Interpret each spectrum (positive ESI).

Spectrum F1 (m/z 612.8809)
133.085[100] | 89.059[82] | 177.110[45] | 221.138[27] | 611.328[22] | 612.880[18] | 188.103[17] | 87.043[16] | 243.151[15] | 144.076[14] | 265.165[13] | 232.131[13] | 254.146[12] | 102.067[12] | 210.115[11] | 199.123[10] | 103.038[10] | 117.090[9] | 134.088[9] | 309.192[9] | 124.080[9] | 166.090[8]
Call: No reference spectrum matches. No formula scored well. Small ions: 103.038 C4H7O3+, 89.059 C4H9O2+, 87.043 C4H7O2+. Retention time: 3.8 min.

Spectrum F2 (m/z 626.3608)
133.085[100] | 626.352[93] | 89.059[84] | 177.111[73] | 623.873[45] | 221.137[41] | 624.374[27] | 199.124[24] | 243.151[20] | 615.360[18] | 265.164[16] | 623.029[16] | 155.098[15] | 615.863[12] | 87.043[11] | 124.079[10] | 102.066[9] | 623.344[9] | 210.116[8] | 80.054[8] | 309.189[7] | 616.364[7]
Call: Best ion formula, uncertain: C34H49N4O7+. The selected precursor is its M+1 isotope peak. Retention time: 3.8 min.

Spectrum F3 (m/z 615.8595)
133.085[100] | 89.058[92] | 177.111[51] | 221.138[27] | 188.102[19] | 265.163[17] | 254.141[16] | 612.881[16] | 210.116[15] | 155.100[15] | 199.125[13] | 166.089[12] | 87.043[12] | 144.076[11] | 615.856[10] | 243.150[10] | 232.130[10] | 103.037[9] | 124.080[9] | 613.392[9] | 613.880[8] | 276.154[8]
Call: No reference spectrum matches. No formula scored well. Small ions: 103.037 C4H7O3+, 89.058 C4H9O2+, 87.043 C4H7O2+. Retention time: 3.8 min.

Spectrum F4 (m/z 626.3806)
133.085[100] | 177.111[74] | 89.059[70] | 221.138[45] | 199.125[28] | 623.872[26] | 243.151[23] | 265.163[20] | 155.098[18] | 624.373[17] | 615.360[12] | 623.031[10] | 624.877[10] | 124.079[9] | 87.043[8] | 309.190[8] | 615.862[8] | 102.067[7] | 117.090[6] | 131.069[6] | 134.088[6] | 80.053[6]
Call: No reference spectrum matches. Candidate ion formulas, none certain: C33H57NO8P+ 0.30. Small ions: 89.059 C4H9O2+, 87.043 C4H7O2+. Retention time: 3.8 min.

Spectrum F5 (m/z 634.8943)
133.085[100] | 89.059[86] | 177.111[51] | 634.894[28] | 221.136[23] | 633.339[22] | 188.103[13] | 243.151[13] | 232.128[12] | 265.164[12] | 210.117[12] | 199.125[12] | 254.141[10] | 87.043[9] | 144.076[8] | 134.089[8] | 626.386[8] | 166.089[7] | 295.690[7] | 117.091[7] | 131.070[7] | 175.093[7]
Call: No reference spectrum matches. No formula scored well. Small ions: 117.091 C6H13O2+, 89.059 C4H9O2+, 87.043 C4H7O2+. Retention time: 3.8 min.

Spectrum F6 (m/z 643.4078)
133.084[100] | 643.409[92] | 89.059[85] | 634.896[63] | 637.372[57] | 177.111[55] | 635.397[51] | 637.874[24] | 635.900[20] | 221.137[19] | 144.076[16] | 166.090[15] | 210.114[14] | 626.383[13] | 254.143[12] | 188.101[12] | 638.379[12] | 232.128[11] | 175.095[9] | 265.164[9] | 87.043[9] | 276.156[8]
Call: Best ion formula, uncertain: C38H57O8+. The selected precursor is its M+2 isotope peak. Retention time: 3.8 min.

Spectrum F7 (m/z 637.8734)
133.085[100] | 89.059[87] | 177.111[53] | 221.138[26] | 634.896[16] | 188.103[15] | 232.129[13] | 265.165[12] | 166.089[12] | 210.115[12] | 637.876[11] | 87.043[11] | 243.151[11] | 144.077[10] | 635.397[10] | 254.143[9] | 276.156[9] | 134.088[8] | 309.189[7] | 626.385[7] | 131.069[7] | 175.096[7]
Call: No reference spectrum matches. No formula scored well. Small ions: 89.059 C4H9O2+, 87.043 C4H7O2+. Retention time: 3.8 min.

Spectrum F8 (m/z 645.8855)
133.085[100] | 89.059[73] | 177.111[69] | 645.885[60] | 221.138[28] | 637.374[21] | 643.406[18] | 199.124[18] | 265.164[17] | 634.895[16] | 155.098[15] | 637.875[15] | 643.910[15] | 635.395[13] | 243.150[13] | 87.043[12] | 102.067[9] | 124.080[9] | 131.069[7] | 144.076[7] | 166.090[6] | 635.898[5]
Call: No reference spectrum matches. No formula scored well. Small ions: 89.059 C4H9O2+, 87.043 C4H7O2+. Retention time: 3.8 min.

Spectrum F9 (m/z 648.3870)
133.085[100] = C6H13O3+ | 89.059[76] = C4H9O2+ | 177.111[66] = C8H17O4+ | 645.885[46] | 221.138[36] = C10H21O5+ | 646.389[33] | 199.125[23] | 243.149[21] | 265.164[19] = C12H25O6+ | 637.372[17] | 155.099[15] | 637.874[11] | 124.080[10] | 87.043[10] = C4H7O2+ | 178.114[8] | 102.066[7] | 309.187[6] = C14H29O7+ | 117.090[6] = C6H13O2+ | 144.077[5] | 254.142[5] | 210.115[5] | 80.054[5]
Call: Best ion formula, uncertain: C32H58NO12+. A better scan would help confirm this. Retention time: 3.8 min.

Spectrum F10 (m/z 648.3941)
133.084[100] = C6H13O3+ | 177.111[77] = C8H17O4+ | 89.059[71] = C4H9O2+ | 221.138[49] = C10H21O5+ | 645.885[40] | 199.125[27] | 646.387[25] | 265.164[24] = C12H25O6+ | 243.152[21] | 155.098[19] | 87.043[13] = C4H7O2+ | 637.373[11] | 646.885[11] | 309.191[10] | 637.875[8] | 102.066[7] | 287.176[7] = C22H23+ | 124.080[7] | 146.092[7] | 134.087[6] | 131.069[6] = C6H11O3+ | 175.095[6] = C8H15O4+
Call: Best ion formula, uncertain: C32H58NO12+. A better scan would help confirm this. Retention time: 3.8 min.

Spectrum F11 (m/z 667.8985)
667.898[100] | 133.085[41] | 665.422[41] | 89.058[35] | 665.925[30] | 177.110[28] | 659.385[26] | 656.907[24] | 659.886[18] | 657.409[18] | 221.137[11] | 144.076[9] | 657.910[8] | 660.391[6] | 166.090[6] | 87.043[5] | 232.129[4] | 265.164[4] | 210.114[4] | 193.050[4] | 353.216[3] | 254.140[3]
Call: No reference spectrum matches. No formula scored well. Small ions: 89.058 C4H9O2+, 87.043 C4H7O2+. Retention time: 3.8 min.

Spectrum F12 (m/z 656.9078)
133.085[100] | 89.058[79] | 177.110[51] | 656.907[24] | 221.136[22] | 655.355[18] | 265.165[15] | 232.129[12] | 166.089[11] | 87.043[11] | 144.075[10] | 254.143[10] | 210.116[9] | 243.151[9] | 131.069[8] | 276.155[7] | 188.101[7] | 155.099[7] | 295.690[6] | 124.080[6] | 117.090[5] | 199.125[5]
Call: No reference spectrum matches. No formula scored well. Small ions: 89.058 C4H9O2+, 87.043 C4H7O2+. Retention time: 3.8 min.

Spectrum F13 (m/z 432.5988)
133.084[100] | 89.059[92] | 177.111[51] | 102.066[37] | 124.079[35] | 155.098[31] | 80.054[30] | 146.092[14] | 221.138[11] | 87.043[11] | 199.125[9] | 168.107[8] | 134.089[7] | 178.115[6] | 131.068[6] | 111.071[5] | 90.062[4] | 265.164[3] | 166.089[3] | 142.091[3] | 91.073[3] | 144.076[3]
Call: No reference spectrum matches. No formula scored well. Small ions: 89.059 C4H9O2+, 87.043 C4H7O2+. Retention time: 3.8 min.

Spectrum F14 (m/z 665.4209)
665.421[100] = precursor | 133.085[95] = C6H13O3+ | 89.059[67] = C4H9O2+ | 656.907[62] | 659.384[54] | 657.409[44] | 177.111[44] = C8H17O4+ | 659.890[29] | 221.138[20] = C10H21O5+ | 144.075[18] | 657.906[14] | 232.127[13] | 254.141[13] | 188.102[11] | 265.162[11] = C12H25O6+ | 87.043[11] = C4H7O2+ | 298.167[11] | 166.089[11] | 660.391[8] | 124.079[8] | 210.116[7] | 134.088[7]
Call: Best ion formula, uncertain: C32H66KO11+. A better scan would help confirm this. Retention time: 3.8 min.
Chance of each structure for C32H66O11 [M+K]+: CCCCCCCCCCCCOCCOCCOCCOCCOCCOCCOCCOCCOCCOCCO: 24%; none of these: 76%

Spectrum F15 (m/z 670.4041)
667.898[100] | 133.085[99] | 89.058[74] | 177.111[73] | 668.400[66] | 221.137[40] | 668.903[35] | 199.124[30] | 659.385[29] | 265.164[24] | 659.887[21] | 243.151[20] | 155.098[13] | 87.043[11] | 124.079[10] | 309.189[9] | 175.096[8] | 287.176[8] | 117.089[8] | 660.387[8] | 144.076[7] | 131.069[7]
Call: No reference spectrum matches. No formula scored well. Small ions: 89.058 C4H9O2+, 87.043 C4H7O2+. Retention time: 3.8 min.

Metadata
Sample origin: Homo sapiens
MS platform: maXis
Study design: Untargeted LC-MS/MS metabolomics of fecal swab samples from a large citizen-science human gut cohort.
Clinical group: unhealthy (not otherwise specified)
Extract: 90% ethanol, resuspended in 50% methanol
Material: feces
Study: AmericanGut3K dataset
